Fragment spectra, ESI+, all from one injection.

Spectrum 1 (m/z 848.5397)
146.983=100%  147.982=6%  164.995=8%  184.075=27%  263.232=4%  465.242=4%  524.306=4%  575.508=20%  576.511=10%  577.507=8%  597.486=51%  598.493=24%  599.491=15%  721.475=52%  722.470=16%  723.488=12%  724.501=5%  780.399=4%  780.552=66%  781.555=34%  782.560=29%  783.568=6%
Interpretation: Tentative composition C45H80NNaO10P+. This ion alone may not settle the call. Estimated probability 0.85. Retention time: 8.6 min.
Fragment ions: 146.983: C2H5NaO4P+

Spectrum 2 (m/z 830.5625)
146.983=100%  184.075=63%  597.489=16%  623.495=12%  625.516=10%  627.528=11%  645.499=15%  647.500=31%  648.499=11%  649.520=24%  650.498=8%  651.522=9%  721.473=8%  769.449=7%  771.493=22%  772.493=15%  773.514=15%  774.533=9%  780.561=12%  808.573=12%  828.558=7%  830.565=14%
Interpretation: A weak lead: PC O-38:6;O, C46H82NO8P, [M+Na]+. Estimated probability 0.56. Retention time: 8.7 min.
Fragment ions: 146.983: C2H5NaO4P+; 771.493: C43H73NaO8P+; 772.493: C42H72NNaO8P+; 773.514: C43H75NaO8P+; 780.561: C44H79NO8P+

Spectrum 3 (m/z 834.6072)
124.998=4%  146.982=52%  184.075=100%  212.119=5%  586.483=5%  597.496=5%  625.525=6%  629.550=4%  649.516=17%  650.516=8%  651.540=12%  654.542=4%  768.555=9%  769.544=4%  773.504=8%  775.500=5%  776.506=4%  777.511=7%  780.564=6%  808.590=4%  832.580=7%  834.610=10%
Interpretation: Tentative composition C47H90KNO6P+. This ion alone may not settle the call. Estimated probability 0.74. Retention time: 8.7 min.
Fragment ions: 780.564: C43H84KNO6P+; 834.610: C47H90KNO6P+ precursor

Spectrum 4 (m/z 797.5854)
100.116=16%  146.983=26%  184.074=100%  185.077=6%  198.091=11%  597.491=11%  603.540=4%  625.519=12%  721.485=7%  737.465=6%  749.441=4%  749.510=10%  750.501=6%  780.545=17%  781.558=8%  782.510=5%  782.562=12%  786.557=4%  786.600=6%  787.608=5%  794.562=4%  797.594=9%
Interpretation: Tentative composition C45H83NO8P+. Retention time: 8.8 min.

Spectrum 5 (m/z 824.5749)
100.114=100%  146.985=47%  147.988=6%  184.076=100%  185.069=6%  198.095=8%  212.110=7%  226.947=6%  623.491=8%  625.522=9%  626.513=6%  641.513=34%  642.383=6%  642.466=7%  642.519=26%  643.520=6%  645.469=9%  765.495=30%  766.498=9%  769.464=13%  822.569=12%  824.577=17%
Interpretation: A weak lead: PC 38:5;O, C46H82NO9P, [M+H]+. This scan alone may not settle the call. Estimated probability 0.70. Retention time: 8.8 min.
Fragment ions: 146.985: C4H4O4P+; 642.383: C33H57NO9P+; 645.469: C39H66O5P+; 824.577: C46H83NO9P+ precursor

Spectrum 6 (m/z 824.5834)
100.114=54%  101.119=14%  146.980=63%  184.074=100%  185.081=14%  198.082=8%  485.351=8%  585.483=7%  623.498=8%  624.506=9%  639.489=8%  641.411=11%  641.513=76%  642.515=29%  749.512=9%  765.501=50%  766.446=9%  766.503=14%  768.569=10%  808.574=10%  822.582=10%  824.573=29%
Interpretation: A weak lead: PC 38:5;O, C46H82NO9P, [M+H]+. This scan alone may not settle the call. Estimated probability 0.68. Retention time: 8.8 min.
Fragment ions: 146.980: C3HNO6+•; 185.081: C9H13O4+; 641.411: C34H60NO8P+•; 749.512: C43H74O8P+; 824.573: C46H83NO9P+ precursor

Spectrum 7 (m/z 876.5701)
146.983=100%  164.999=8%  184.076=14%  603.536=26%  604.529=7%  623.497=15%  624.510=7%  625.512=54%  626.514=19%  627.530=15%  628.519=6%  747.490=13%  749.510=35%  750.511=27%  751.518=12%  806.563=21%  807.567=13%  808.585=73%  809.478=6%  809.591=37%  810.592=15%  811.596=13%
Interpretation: Tentative composition C47H84NNaO10P+. This ion alone may not settle the call. Estimated probability 0.81. Retention time: 8.9 min.
Fragment ions: 146.983: C4H4O4P+; 806.563: C44H82NNaO8P+; 809.591: C46H84NO8P+•

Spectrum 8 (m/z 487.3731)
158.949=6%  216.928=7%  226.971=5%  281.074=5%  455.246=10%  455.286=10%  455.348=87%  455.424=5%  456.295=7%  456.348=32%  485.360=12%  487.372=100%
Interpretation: Precursor loses CH4O to 455.348. Formula candidates: C26H51N2O6+ (47% of fragment height). Retention time: 8.9 min.

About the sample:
Source given for the study: animalia
Mass spectrometer: maXis
Preparation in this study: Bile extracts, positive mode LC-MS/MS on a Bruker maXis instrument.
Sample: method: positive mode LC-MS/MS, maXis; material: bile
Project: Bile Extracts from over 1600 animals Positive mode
Tags: Bile Acids, Animals, Bile Salts
Repository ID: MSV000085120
